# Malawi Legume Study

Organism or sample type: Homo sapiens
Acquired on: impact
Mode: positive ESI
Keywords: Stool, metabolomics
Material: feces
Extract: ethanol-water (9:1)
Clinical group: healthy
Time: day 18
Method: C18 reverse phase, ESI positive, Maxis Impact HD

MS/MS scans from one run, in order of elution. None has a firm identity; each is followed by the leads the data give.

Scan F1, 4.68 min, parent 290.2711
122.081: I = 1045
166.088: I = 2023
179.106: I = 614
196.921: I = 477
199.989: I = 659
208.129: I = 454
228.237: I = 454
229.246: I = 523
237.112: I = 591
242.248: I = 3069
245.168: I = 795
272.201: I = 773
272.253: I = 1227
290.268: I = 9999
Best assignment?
Tentative composition C16H36NO3+. This scan alone may not settle the call.

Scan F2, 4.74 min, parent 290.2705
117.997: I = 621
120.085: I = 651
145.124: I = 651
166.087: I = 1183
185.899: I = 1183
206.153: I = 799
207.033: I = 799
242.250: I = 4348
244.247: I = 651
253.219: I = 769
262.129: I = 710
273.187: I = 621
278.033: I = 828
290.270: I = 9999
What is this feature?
Tentative composition C16H36NO3+. This scan alone may not settle the call.

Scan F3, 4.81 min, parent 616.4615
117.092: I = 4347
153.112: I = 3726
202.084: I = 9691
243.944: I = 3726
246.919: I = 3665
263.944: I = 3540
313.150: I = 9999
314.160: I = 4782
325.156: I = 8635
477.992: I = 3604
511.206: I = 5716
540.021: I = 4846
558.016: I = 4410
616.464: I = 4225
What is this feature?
Tentative composition C30H66NO11+. This scan alone may not settle the call.

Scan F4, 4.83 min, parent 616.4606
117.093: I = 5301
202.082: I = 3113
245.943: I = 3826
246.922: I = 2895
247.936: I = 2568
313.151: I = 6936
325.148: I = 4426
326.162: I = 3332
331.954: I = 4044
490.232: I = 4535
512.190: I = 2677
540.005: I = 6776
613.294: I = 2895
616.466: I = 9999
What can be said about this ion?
Composition C30H66NO11+; not identified further. This scan alone may not settle the call. Some main peaks are unassigned, so the spectrum may be mixed.

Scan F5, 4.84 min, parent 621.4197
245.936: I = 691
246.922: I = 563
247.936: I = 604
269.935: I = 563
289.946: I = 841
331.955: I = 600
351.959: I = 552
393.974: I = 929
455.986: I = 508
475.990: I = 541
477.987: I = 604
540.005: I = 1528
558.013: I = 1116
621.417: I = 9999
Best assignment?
Composition C30H62NaO11+; not identified further. This ion alone may not settle the call.

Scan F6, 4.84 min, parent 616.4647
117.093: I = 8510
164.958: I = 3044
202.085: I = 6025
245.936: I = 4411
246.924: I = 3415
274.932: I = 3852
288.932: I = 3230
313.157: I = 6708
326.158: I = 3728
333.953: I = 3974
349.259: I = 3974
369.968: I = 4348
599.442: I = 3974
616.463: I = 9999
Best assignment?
Composition C30H66NO11+; not identified further. This scan alone may not settle the call. Some main peaks are unassigned, so the spectrum may be mixed.

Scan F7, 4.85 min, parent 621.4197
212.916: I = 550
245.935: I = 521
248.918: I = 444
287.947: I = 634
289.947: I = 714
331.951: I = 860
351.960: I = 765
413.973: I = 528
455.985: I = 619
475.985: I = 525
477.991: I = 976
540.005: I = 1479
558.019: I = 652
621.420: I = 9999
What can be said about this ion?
Composition C30H62NaO11+; not identified further. This ion alone may not settle the call.

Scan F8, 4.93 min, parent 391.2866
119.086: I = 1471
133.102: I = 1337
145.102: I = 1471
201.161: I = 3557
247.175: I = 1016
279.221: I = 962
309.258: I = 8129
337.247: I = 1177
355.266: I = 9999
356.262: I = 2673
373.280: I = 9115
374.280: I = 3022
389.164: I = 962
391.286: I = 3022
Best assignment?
Composition C24H39O4+; not identified further. This scan alone may not settle the call.

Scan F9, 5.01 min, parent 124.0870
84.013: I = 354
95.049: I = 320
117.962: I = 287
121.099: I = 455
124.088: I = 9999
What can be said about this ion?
Composition C6H10N3+; not identified further. This scan alone may not settle the call.

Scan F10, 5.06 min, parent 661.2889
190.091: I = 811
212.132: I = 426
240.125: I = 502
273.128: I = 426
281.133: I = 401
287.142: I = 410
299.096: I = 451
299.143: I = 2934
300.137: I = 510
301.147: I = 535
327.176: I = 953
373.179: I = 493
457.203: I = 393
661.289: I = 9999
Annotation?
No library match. No confident formula.

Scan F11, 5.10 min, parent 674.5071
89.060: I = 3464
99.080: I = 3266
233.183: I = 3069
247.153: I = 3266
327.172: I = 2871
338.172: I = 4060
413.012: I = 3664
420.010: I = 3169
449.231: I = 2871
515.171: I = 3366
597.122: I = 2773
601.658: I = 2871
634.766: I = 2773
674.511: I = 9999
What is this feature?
Tentative composition C33H72NO12+. This scan alone may not settle the call. Some main peaks are unassigned, so the spectrum may be mixed.

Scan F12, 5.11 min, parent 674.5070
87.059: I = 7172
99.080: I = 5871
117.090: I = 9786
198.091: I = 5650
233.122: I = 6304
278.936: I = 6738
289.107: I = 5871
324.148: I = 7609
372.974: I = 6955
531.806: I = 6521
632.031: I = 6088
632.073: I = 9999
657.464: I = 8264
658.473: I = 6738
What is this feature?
Tentative composition C33H72NO12+. This scan alone may not settle the call.

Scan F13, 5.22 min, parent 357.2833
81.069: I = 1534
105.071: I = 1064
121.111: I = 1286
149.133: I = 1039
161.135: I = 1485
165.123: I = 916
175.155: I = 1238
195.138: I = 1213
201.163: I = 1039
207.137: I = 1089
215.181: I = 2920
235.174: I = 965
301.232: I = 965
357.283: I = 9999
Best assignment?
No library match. No confident formula. Small ions: 165.123 C6H17N2O3+, 149.133 C11H17+, 105.071 C8H9+.

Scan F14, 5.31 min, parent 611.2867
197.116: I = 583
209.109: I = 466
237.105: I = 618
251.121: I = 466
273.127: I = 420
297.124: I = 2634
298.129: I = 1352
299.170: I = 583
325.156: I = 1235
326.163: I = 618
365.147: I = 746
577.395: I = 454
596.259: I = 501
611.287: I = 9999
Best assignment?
Tentative composition C35H39N4O6+.
Peaks:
611.287: precursor
325.156: C19H21N2O3+
299.170: C13H23N4O4+
298.129: C14H20NO6+
297.124: C17H17N2O3+
273.127: C20H17O+
209.109: C14H13N2+

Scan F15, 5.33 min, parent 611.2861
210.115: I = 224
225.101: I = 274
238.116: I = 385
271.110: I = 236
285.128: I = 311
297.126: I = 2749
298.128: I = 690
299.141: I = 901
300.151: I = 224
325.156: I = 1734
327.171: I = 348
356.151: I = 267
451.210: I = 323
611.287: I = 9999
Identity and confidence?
Tentative composition C35H39N4O6+.
Ranked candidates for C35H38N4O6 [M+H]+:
CC=CC1=CN2C(=O)c3cc(OC)c(OCCCOc4cc5c(cc4OC)C(=O)N4C=C(C=CC)CC4CN5)cc3N=CC2C1 (9%)
CC=CC1=CN2C(=O)c3cc(OC)c(OCCCOc4cc5c(cc4C)C(=O)N4C=C(C=CC)CC4C(O)N5)cc3N=CC2C1 (8%)
CC=CC1=CN2C(=O)c3cc(OC)c(OCCCOc4cc5c(cc4OC)C(O)N4C=C(C=CC)CC4C=N5)cc3N=CC2C1 (3%)
not listed (80%)
Peaks:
611.287: precursor
356.151: C20H22NO5+
327.171: C19H23N2O3+
325.156: C19H21N2O3+
285.128: C21H17O+
225.101: C14H13N2O+

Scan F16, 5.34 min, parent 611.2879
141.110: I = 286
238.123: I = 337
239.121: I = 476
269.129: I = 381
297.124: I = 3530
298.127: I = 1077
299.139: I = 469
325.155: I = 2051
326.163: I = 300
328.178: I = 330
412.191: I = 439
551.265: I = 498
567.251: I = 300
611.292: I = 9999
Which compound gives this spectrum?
Tentative composition C35H39N4O6+.
Peaks:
611.292: precursor
567.251: C34H35N2O6+
551.265: C33H35N4O4+
412.191: C27H26NO3+
328.178: C16H26NO6+
325.155: C19H21N2O3+
299.139: C17H19N2O3+
297.124: C17H17N2O3+
269.129: C16H17N2O2+
238.123: C16H16NO+

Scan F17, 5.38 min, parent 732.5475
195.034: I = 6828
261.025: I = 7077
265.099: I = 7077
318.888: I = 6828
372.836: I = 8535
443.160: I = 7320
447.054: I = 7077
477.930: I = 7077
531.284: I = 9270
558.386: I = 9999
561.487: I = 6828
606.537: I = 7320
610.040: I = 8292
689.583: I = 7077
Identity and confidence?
Tentative composition C36H78NO13+. This scan alone may not settle the call. Some main peaks are unassigned, so the spectrum may be mixed.

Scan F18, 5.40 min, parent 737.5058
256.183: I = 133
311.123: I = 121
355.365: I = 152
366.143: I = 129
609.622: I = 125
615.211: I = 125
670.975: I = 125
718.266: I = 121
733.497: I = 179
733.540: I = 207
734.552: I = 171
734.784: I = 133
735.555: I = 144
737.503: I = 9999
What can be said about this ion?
Tentative composition C36H74NaO13+. This ion alone may not settle the call.

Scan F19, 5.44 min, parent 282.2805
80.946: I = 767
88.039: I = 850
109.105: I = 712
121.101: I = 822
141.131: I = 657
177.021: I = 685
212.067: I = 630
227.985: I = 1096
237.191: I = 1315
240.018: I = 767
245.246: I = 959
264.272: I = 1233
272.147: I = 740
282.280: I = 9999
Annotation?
Tentative composition C18H36NO+. This scan alone may not settle the call.

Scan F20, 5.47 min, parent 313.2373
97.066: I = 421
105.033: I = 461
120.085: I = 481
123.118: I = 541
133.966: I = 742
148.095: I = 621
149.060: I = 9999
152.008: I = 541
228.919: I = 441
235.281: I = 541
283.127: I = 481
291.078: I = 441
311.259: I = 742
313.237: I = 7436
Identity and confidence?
Likely formula C18H32O4 ([M+H]+, ion C18H33O4+). This scan alone may not settle the call.
Peaks:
313.237: precursor
149.060: C9H9O2+
123.118: C9H15+
105.033: C7H5O+

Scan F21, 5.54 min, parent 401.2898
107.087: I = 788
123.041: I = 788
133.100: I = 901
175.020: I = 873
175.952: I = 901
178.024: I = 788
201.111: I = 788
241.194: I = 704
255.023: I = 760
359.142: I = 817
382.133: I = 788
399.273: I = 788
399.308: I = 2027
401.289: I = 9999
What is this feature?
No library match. No confident formula. Small ions: 107.087 C8H11+.

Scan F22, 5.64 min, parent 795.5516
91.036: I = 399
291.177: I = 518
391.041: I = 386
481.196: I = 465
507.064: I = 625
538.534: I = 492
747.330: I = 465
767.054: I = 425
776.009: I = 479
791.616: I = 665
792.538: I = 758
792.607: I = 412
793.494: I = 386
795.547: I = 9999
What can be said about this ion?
Tentative composition C39H80NaO14+. This ion alone may not settle the call.

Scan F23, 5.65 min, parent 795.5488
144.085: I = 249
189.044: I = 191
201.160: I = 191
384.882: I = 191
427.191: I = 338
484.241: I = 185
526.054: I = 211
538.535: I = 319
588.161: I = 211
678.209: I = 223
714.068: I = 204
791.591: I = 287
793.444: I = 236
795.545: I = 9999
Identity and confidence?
Tentative composition C39H80NaO14+. This ion alone may not settle the call.

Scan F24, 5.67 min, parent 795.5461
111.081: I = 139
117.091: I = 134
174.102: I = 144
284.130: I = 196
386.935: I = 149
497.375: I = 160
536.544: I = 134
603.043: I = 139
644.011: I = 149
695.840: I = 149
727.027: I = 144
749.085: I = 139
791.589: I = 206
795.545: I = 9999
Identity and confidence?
Tentative composition C39H80NaO14+. This ion alone may not settle the call.

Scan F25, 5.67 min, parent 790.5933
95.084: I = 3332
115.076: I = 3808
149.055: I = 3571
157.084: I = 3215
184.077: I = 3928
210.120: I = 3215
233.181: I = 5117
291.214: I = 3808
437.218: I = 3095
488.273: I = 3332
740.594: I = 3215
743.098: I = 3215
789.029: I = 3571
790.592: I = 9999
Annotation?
Tentative composition C39H84NO14+. This ion alone may not settle the call. Some main peaks are unassigned, so the spectrum may be mixed.

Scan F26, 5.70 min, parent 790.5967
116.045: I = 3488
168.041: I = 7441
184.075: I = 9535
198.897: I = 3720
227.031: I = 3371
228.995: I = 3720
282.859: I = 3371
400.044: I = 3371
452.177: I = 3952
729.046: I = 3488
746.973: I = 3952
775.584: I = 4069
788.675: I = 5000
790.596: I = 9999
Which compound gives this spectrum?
Tentative composition C43H85NO9P+. This ion alone may not settle the call. Some main peaks are unassigned, so the spectrum may be mixed.

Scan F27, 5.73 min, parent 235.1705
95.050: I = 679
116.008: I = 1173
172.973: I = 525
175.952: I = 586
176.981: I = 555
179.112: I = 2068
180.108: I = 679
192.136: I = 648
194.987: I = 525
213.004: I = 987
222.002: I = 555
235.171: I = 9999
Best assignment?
Tentative composition C15H23O2+. This scan alone may not settle the call.

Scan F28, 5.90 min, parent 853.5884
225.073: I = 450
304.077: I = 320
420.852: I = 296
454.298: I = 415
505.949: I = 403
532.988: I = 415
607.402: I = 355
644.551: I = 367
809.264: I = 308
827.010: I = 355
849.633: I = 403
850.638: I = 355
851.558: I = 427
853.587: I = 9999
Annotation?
Tentative composition C42H86NaO15+. This ion alone may not settle the call.

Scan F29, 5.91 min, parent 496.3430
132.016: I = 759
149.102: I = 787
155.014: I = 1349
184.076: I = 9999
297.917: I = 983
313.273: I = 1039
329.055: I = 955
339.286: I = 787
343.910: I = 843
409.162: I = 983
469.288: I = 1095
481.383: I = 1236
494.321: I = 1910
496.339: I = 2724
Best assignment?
Composition C24H51NO7P+; not identified further. This scan alone may not settle the call.
Peaks:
496.339: precursor
313.273: C19H37O3+
184.076: C12H10NO+
